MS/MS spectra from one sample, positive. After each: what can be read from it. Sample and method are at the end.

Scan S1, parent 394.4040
ion 52.9966: 4 / ion 55.0550: 4 = C4H7+ / ion 56.9655: 4 / ion 57.0705: 26 = C4H9+ / ion 69.0704: 6 = C5H9+ / ion 71.0862: 9 = C5H11+ / ion 72.0449: 8 = C3H6NO+ / ion 85.1013: 5 = C6H13+ / ion 129.9867: 5 / ion 130.1588: 8 = C8H20N+ / ion 142.1227: 17 = C8H16NO+ / ion 225.0582: 7 / ion 301.3389: 4 / ion 379.2997: 6 / ion 394.4038: 100 = C26H52NO+ precursor
Assignment: Best ion formula, uncertain: C26H52NO+. Confidence 0.74. Retention 418 s.

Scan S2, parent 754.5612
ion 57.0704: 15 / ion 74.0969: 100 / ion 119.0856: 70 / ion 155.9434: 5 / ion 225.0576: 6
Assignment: Tentative formulas, best first: C46H76NO7+ (score 0.71, explains 92%). If right, neutral C46H75NO7, [M+H]+. Under C46H76NO7+: fragment formulas: 119.0856 C9H11+, 74.0969 C4H12N+, 57.0704 C4H9+. Retention 419 s.

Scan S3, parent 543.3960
ion 57.0705: 18 = C4H9+ / ion 93.0122: 2 / ion 106.9716: 3 / ion 319.1453: 40 = C18H24O3P+ / ion 355.2221: 3 / ion 375.1579: 4 / ion 375.2083: 56 = C22H32O3P+ / ion 431.2704: 100 / ion 487.3335: 17 = C30H48O3P+ (loss of C4H8)
Assignment: Best ion formula, uncertain: C34H56O3P+. Likely class: Benzene and substituted derivatives. Confidence 0.63. Retention 420 s.

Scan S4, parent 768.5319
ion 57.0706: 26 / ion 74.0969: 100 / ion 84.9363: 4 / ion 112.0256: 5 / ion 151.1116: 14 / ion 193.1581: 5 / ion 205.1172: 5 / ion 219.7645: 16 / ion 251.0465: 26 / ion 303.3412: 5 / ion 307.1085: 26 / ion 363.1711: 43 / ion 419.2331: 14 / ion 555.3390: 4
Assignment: Low-mass fragments fit 151.1116 C10H15O+, 74.0969 C4H12N+. Retention 422 s.

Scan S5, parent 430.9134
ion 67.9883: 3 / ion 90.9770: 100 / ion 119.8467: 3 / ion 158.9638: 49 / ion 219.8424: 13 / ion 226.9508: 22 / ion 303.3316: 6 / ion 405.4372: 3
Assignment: Likely salt cluster ion: C6H6O12Na7+. Confidence 0.84. Retention 423 s.

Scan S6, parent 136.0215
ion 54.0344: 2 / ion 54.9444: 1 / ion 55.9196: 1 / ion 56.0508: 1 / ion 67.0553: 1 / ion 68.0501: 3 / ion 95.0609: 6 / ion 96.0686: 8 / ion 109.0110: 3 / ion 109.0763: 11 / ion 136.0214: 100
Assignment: Best ion formula, uncertain: C7H6NS+. Retention 424 s.

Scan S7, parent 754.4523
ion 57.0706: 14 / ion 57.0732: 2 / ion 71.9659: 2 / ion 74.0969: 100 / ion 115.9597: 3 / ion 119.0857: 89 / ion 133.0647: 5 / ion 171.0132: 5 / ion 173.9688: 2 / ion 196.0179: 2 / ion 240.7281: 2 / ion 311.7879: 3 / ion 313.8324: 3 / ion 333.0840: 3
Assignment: Low-mass fragments fit 119.0857 C9H11+, 74.0969 C4H12N+. Retention 426 s.

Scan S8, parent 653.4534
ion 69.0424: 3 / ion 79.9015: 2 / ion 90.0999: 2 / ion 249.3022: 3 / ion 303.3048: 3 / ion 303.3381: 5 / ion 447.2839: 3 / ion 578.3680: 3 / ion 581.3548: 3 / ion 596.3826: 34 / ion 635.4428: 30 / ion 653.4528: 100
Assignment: Tentative formulas, best first: C39H61N2O6+ (score 0.29, explains 49%). Retention 428 s.

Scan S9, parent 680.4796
ion 57.0704: 13 = C4H9+ / ion 74.0969: 100 / ion 383.1393: 11 / ion 439.2044: 19 = C26H32O4P+ / ion 495.2657: 37 = C30H40O4P+ / ion 551.3259: 17 / ion 607.3895: 10
Assignment: Best ion formula, uncertain: C42H67NO4P+. Confidence 0.66. Retention 428 s.

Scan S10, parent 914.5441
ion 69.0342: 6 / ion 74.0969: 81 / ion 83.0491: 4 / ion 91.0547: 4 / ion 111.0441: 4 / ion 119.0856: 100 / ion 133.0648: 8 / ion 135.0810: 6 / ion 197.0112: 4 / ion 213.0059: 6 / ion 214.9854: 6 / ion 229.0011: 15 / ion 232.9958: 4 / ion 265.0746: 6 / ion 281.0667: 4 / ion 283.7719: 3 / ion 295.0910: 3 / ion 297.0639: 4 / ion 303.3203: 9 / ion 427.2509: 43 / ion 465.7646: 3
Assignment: Low-mass fragments fit 135.0810 C9H11O+, 133.0648 C9H9O+, 119.0856 C9H11+, 74.0969 C4H12N+. Retention 432 s.

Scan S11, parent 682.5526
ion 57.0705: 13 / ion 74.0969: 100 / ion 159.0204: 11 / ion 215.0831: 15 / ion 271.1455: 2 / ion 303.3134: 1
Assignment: Low-mass fragments fit 74.0969 C4H12N+. Tentative formulas, best first: C40H77NO5P+ (score 0.37, explains 79%). Retention 442 s.

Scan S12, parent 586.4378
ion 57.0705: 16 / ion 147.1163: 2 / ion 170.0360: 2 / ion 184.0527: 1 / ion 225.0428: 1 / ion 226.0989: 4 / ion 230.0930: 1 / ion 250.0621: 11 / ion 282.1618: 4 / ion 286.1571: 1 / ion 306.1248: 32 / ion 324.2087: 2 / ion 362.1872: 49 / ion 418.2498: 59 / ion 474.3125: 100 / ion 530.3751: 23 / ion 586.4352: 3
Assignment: Likely formula C36H60NO3P ([M+H]+, ion C36H61NO3P+). Retention 443 s.

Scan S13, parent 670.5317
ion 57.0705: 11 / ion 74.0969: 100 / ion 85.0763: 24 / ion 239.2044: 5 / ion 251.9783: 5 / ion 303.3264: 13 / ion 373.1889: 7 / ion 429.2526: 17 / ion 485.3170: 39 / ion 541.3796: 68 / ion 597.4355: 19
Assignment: Low-mass fragments fit 85.0763 C4H9N2+, 74.0969 C4H12N+. Retention 443 s.

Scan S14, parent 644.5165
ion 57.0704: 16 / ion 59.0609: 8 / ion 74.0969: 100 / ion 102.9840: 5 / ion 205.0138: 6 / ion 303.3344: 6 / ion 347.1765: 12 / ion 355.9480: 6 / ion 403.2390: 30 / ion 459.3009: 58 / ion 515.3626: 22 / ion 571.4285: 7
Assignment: Low-mass fragments fit 74.0969 C4H12N+, 59.0609 C2H7N2+, 57.0704 C4H9+. Retention 444 s.

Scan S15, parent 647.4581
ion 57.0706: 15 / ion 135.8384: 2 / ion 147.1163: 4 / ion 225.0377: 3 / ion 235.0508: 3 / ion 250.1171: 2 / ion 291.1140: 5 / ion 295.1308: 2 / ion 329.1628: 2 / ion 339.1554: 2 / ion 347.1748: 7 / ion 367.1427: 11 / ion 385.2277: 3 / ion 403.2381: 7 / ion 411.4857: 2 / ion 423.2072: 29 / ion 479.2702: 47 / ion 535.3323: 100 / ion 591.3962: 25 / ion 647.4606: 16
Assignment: Best ion formula, uncertain: C42H64O3P+. Retention 449 s.

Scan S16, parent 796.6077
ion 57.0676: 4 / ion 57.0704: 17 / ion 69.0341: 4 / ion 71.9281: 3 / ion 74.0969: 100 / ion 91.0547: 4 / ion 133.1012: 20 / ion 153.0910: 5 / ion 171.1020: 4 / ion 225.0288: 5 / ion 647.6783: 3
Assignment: Low-mass fragments fit 133.1012 C10H13+, 74.0969 C4H12N+, 57.0704 C4H9+. Retention 449 s.

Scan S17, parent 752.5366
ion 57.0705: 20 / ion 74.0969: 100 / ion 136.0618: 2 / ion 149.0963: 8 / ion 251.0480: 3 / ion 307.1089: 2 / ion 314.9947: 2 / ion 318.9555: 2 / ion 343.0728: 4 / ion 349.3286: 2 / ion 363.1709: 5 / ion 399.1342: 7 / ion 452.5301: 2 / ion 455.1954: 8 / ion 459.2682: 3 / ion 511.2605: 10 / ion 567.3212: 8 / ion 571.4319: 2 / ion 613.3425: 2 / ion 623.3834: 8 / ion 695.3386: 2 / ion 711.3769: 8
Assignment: Low-mass fragments fit 149.0963 C10H13O+, 74.0969 C4H12N+. Retention 451 s.

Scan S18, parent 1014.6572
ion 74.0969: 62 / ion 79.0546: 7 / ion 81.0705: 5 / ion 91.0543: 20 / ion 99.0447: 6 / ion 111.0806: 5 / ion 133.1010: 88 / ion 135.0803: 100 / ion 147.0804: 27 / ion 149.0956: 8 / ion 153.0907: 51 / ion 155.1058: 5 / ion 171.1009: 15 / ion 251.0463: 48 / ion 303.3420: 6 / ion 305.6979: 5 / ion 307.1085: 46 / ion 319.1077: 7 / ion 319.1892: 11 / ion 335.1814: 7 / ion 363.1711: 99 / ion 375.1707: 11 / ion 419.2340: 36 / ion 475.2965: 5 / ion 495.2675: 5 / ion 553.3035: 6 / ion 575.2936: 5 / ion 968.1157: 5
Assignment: Low-mass fragments fit 147.0804 C10H11O+, 135.0803 C9H11O+, 133.1010 C10H13+, 111.0806 C7H11O+, 99.0447 C5H7O2+, 91.0543 C7H7+, 79.0546 C6H7+, 74.0969 C4H12N+. Possible markers: 91.0543 (benzyl or tropylium). Retention 453 s.

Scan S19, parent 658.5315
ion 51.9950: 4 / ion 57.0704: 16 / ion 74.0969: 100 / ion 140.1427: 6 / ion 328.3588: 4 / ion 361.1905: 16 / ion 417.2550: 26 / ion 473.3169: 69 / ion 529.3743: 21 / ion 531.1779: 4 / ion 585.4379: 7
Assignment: Low-mass fragments fit 74.0969 C4H12N+, 57.0704 C4H9+. Retention 463 s.

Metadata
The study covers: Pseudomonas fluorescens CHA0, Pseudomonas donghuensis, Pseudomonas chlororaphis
Acquired on: Q Exactive HF
Preparation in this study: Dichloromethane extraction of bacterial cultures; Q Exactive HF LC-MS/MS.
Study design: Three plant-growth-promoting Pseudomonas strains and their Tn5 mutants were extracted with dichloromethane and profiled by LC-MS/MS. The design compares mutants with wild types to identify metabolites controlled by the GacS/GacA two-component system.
This injection: extract: dichloromethane
Title: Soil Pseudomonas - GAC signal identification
